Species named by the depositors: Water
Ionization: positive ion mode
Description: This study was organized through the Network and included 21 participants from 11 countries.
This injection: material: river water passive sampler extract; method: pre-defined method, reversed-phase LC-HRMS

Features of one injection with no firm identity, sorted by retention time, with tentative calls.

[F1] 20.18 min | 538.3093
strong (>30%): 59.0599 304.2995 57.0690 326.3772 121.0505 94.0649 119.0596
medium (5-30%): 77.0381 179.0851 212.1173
Small ions: 94.0649 C6H8N+.

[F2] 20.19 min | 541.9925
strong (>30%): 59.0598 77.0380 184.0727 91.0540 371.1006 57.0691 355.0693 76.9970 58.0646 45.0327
Small ions: 91.0540 C7H7+. Commonly read as 91.0540 (benzyl or tropylium), though other structures fit.

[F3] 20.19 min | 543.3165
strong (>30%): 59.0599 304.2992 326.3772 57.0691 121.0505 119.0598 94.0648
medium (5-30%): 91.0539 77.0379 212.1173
Small ions: 94.0648 C6H8N+, 91.0539 C7H7+. Commonly read as 91.0539 (benzyl or tropylium), though other structures fit.

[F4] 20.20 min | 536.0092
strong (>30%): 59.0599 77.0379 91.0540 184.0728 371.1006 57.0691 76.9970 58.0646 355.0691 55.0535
Small ions: 91.0540 C7H7+. Commonly read as 91.0540 (benzyl or tropylium), though other structures fit.

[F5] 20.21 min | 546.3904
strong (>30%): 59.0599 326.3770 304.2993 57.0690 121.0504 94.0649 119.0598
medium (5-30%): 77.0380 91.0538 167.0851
Small ions: 94.0649 C6H8N+, 91.0538 C7H7+. Commonly read as 91.0538 (benzyl or tropylium), though other structures fit.

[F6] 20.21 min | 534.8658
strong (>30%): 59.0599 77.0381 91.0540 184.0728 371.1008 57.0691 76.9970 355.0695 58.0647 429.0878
Small ions: 91.0540 C7H7+. Commonly read as 91.0540 (benzyl or tropylium), though other structures fit.

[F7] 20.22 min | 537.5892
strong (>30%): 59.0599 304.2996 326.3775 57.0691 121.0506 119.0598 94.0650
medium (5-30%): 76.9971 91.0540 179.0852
Small ions: 94.0650 C6H8N+, 91.0540 C7H7+. Commonly read as 91.0540 (benzyl or tropylium), though other structures fit.

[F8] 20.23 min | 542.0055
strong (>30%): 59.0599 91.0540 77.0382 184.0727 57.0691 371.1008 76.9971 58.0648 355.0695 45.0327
Small ions: 91.0540 C7H7+, 77.0382 C6H5+, 58.0648 C3H8N+. Commonly read as 91.0540 (benzyl or tropylium), though other structures fit.

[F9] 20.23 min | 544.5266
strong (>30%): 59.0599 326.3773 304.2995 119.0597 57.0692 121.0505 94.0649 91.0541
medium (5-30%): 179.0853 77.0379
Small ions: 94.0649 C6H8N+, 91.0541 C7H7+. Commonly read as 91.0541 (benzyl or tropylium), though other structures fit.

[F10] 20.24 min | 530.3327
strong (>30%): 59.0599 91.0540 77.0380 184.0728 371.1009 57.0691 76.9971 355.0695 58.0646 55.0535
Small ions: 91.0540 C7H7+. Commonly read as 91.0540 (benzyl or tropylium), though other structures fit.

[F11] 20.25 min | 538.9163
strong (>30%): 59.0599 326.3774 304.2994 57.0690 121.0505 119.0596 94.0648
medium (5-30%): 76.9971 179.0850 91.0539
Small ions: 94.0648 C6H8N+, 91.0539 C7H7+. Commonly read as 91.0539 (benzyl or tropylium), though other structures fit.

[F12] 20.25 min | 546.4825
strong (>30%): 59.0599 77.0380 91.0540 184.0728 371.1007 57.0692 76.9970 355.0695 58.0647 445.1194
Small ions: 91.0540 C7H7+, 58.0647 C3H8N+. Commonly read as 91.0540 (benzyl or tropylium), though other structures fit.

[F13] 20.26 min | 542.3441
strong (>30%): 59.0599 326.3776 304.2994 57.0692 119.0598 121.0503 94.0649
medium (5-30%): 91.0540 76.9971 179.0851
Small ions: 94.0649 C6H8N+, 91.0540 C7H7+. Commonly read as 91.0540 (benzyl or tropylium), though other structures fit.

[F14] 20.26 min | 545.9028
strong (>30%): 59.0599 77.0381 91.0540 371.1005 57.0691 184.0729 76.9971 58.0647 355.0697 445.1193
Small ions: 91.0540 C7H7+. Commonly read as 91.0540 (benzyl or tropylium), though other structures fit.

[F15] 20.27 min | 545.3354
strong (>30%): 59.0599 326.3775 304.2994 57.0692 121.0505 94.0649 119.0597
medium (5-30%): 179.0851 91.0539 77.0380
Small ions: 94.0649 C6H8N+, 91.0539 C7H7+. Commonly read as 91.0539 (benzyl or tropylium), though other structures fit.

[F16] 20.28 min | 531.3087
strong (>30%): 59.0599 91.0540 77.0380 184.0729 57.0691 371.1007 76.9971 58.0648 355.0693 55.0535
Small ions: 91.0540 C7H7+, 58.0648 C3H8N+. Commonly read as 91.0540 (benzyl or tropylium), though other structures fit.

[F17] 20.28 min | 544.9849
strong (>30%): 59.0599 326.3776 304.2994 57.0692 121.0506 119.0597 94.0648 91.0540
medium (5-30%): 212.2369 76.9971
Small ions: 94.0648 C6H8N+, 91.0540 C7H7+. Commonly read as 91.0540 (benzyl or tropylium), though other structures fit.

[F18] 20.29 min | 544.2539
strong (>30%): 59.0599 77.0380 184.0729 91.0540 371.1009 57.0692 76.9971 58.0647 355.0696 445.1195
Small ions: 91.0540 C7H7+. Commonly read as 91.0540 (benzyl or tropylium), though other structures fit.

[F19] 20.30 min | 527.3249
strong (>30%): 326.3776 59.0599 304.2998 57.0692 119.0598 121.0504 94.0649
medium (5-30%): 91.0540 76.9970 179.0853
Small ions: 94.0649 C6H8N+, 91.0540 C7H7+. Commonly read as 91.0540 (benzyl or tropylium), though other structures fit.

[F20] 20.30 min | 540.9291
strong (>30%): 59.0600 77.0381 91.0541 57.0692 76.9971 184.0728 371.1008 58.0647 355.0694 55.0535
Small ions: 91.0541 C7H7+, 59.0600 C2H7N2+. Commonly read as 91.0541 (benzyl or tropylium), though other structures fit.

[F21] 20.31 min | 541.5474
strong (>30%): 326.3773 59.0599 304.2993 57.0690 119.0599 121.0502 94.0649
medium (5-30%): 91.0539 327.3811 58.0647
Small ions: 94.0649 C6H8N+, 91.0539 C7H7+, 59.0599 C2H7N2+. Commonly read as 91.0539 (benzyl or tropylium), though other structures fit.

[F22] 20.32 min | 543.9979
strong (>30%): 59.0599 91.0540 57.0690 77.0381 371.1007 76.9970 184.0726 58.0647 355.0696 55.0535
Small ions: 91.0540 C7H7+. Commonly read as 91.0540 (benzyl or tropylium), though other structures fit.

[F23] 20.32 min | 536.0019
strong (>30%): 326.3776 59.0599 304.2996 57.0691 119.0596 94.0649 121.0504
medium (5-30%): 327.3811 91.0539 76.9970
Small ions: 94.0649 C6H8N+, 91.0539 C7H7+. Commonly read as 91.0539 (benzyl or tropylium), though other structures fit.

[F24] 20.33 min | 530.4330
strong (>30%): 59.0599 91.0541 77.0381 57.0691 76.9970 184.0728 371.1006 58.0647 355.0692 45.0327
Small ions: 91.0541 C7H7+, 58.0647 C3H8N+. Commonly read as 91.0541 (benzyl or tropylium), though other structures fit.

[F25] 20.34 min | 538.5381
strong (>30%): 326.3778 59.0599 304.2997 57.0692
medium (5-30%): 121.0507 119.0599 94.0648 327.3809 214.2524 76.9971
Small ions: 94.0648 C6H8N+.

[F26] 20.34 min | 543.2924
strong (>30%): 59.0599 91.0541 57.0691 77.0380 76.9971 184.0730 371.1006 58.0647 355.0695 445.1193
Small ions: 91.0541 C7H7+. Commonly read as 91.0541 (benzyl or tropylium), though other structures fit.

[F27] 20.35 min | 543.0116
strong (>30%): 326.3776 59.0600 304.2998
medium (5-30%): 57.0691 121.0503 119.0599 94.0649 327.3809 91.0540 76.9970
Small ions: 94.0649 C6H8N+, 91.0540 C7H7+, 59.0600 C2H7N2+. Commonly read as 91.0540 (benzyl or tropylium), though other structures fit.

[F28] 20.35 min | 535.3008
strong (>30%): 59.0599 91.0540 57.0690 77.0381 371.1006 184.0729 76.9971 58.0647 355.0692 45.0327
Small ions: 91.0540 C7H7+. Commonly read as 91.0540 (benzyl or tropylium), though other structures fit.

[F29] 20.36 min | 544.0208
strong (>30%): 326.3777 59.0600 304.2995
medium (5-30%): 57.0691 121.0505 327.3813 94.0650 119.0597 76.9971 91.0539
Small ions: 94.0650 C6H8N+, 91.0539 C7H7+, 59.0600 C2H7N2+. Commonly read as 91.0539 (benzyl or tropylium), though other structures fit.

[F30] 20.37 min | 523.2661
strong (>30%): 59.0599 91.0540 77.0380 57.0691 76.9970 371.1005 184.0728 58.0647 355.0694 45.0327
Small ions: 91.0540 C7H7+. Commonly read as 91.0540 (benzyl or tropylium), though other structures fit.

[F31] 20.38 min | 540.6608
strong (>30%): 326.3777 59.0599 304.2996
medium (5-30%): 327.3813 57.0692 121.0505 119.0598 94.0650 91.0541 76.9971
Small ions: 94.0650 C6H8N+, 91.0541 C7H7+. Commonly read as 91.0541 (benzyl or tropylium), though other structures fit.

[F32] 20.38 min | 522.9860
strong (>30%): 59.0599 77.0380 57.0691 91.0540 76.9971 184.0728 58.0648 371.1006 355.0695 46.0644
Small ions: 91.0540 C7H7+, 58.0648 C3H8N+. Commonly read as 91.0540 (benzyl or tropylium), though other structures fit.

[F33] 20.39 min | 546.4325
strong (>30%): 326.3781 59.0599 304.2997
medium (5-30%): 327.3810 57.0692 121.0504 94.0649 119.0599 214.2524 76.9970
Small ions: 94.0649 C6H8N+.

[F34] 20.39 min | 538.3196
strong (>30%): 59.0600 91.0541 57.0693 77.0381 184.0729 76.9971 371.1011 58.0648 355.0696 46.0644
Small ions: 91.0541 C7H7+, 59.0600 C2H7N2+, 58.0648 C3H8N+. Commonly read as 91.0541 (benzyl or tropylium), though other structures fit.
